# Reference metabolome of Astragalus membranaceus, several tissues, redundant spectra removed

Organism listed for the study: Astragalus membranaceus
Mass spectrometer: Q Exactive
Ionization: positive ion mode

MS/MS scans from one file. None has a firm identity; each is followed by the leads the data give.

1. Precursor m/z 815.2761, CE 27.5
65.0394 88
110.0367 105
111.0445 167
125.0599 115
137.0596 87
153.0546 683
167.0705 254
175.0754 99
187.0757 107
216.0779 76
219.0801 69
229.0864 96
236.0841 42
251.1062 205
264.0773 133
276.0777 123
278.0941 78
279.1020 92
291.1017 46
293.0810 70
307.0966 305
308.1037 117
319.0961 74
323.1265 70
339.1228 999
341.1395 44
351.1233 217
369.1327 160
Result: Tentative composition C40H47O18+. Confidence 0.59.

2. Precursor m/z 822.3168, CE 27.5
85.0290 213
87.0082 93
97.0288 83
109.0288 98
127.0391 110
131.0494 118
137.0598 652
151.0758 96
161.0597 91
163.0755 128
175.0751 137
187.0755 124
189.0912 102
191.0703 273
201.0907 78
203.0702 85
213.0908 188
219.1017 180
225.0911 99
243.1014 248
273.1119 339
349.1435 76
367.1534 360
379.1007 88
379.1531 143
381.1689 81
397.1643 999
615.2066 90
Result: Ion C39H52NO18+, likely [M+NH4]+ of C39H48O18; structure open. Confidence 0.75.

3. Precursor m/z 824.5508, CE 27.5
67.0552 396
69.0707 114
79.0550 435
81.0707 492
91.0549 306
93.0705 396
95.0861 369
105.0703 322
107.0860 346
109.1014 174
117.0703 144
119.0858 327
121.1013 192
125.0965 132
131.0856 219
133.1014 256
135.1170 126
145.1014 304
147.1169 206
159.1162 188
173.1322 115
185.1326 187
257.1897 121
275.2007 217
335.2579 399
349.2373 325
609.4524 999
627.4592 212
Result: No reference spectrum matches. Formula: undetermined. Fragments with one fitting formula: 145.1014 C11H13+, 133.1014 C10H13+, 119.0858 C9H11+, 107.0860 C8H11+, 105.0703 C8H9+, 95.0861 C7H11+, 93.0705 C7H9+, 91.0549 C7H7+.

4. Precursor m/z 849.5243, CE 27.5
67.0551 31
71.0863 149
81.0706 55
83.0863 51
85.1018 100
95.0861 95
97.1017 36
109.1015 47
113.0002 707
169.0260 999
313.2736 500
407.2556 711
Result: Fragment formulas: 407.2556 C20H40O6P+, 169.0260 C4H10O5P+, 113.0002 CH6O4P+. Tentative composition C40H83O14P2+. Confidence 0.67.

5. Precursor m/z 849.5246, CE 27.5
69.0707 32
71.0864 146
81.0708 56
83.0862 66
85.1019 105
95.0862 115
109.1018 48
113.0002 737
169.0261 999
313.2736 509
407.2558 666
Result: Tentative composition C40H83O14P2+. Confidence 0.67.

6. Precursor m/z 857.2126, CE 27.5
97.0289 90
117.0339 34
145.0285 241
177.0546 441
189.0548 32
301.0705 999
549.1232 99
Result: Ion C40H41O21+, likely [M+H]+ of C40H40O21; structure open. Likely class: Flavonoids. Confidence 0.86.

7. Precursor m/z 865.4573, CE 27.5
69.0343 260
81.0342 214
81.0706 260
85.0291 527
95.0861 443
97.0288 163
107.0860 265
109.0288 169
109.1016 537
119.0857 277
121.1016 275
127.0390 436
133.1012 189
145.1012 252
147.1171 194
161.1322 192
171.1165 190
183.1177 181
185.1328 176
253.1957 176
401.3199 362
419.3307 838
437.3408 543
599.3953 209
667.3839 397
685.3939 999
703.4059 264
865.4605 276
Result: Tentative composition C45H69O16+. Confidence 0.79.

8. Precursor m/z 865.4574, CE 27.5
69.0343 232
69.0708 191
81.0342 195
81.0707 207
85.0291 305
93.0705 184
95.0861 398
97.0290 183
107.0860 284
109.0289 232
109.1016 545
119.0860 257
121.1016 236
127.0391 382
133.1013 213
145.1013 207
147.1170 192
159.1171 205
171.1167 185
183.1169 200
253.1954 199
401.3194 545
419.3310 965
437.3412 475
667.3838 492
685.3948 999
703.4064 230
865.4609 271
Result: Tentative composition C45H69O16+. Confidence 0.79.

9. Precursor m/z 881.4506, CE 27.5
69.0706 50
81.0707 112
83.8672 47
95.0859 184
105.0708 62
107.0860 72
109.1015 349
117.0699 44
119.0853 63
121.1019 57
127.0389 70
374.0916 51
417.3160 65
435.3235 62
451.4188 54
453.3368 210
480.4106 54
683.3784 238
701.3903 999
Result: Fragment formulas: 701.3903 C37H58NaO11+, 683.3784 C37H56NaO10+, 453.3368 C30H45O3+, 109.1015 C8H13+. Tentative composition C43H70NaO17+. Confidence 0.51.

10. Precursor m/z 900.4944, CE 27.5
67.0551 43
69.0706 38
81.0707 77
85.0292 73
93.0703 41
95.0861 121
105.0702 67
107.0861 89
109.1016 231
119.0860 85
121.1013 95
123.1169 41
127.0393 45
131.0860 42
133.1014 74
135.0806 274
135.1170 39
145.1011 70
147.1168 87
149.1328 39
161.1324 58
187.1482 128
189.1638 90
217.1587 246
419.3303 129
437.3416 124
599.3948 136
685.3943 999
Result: Assigned ions: 217.1587 C15H21O+, 135.0806 C9H11O+, 109.1016 C8H13+. Ion C45H74NO17+, likely [M+NH4]+ of C45H70O17; structure open. Confidence 0.96.

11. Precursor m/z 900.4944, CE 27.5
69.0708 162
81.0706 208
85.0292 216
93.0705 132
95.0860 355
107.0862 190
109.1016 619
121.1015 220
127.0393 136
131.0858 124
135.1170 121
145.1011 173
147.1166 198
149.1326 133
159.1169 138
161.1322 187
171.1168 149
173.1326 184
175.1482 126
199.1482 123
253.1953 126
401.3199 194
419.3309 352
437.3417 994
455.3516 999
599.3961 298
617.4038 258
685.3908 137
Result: Assigned ions: 455.3516 C30H47O3+, 437.3417 C30H45O2+, 109.1016 C8H13+. Ion C45H74NO17+, likely [M+NH4]+ of C45H70O17; structure open. Confidence 0.85.

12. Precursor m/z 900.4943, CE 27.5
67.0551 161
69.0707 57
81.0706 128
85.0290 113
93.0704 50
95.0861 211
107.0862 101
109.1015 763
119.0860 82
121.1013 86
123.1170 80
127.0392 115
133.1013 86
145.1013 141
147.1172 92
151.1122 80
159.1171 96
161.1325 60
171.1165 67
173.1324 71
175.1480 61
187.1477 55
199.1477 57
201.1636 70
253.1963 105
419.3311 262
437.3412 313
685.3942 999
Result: Fragment formulas: 437.3412 C30H45O2+, 109.1015 C8H13+. Ion C45H74NO17+, likely [M+NH4]+ of C45H70O17; structure open. Confidence 0.99.

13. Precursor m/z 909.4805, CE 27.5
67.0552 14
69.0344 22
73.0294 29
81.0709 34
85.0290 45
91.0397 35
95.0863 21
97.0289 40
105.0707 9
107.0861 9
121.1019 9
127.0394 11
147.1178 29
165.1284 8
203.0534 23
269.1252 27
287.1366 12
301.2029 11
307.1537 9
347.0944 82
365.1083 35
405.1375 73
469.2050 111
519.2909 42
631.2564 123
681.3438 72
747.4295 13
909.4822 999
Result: Tentative composition C45H74NaO17+. Confidence 0.63.

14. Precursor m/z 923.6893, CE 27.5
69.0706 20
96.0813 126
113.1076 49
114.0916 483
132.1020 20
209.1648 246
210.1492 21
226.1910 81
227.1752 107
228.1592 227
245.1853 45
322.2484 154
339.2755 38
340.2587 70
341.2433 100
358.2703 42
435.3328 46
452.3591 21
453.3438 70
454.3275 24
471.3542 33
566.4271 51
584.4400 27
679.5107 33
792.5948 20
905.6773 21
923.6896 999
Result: Fragments: 341.2433 C18H33N2O4+, 228.1592 C12H22NO3+, 227.1752 C12H23N2O2+, 209.1648 C12H21N2O+, 114.0916 C6H12NO+, 96.0813 C6H10N+. Ion C48H91N8O9+, likely [M+H]+ of C48H90N8O9; structure open. Confidence 0.87.
Possible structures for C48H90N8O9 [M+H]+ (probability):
NCCCCCC(=O)NCCCCCC(=O)NCCCCCC(=O)NCCCCCC(=O)NCCCCCC(=O)NCCCCCC(=O)NCCCCCC(=O)NCCCCCC(=O)O (in silico) (0.22)
not listed (0.78)

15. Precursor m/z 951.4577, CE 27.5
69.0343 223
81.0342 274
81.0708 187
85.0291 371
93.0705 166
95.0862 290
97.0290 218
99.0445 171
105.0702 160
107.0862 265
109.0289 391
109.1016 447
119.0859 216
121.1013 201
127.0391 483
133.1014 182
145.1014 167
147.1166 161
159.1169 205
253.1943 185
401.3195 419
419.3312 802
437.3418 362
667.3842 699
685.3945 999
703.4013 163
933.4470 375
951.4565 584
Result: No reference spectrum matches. Formula: undetermined. Losses from the precursor: H2O to 933.4470. Fragments with one fitting formula: 127.0391 C6H7O3+, 119.0859 C9H11+, 109.1016 C8H13+, 109.0289 C6H5O2+, 107.0862 C8H11+, 97.0290 C5H5O2+, 95.0862 C7H11+, 85.0291 C4H5O2+.

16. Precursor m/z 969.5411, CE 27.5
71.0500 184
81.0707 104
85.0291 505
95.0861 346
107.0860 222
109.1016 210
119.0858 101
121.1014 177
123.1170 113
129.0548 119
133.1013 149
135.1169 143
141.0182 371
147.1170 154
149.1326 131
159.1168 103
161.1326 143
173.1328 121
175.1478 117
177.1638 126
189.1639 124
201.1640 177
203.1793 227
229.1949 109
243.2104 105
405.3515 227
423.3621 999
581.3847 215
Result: Tentatively CC(=O)OC1CC(C)(C)CC2C3=CCC4C5(C)CCC(OC6OC(C(=O)O)C(O)C(O)C6OC6OC(CO)C(O)C(O)C6OC6OC(C)C(O)C(O)C6O)C(C)(C)C5CCC4(C)C3(C)CCC12C or a related isomer (C50H80O18, [M+H]+). Likely class: Prenol lipids. Confidence 0.50.

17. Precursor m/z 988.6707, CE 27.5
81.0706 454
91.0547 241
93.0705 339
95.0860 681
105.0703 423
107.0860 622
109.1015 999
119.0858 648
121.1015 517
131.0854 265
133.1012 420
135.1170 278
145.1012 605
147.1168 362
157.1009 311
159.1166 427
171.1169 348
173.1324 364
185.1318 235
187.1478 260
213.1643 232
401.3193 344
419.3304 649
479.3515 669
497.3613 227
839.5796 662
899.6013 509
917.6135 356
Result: Fragments: 479.3515 C32H47O3+, 419.3304 C30H43O+, 119.0858 C9H11+, 109.1015 C8H13+, 107.0860 C8H11+, 95.0860 C7H11+. Tentative composition C56H94NO13+. Confidence 0.78.
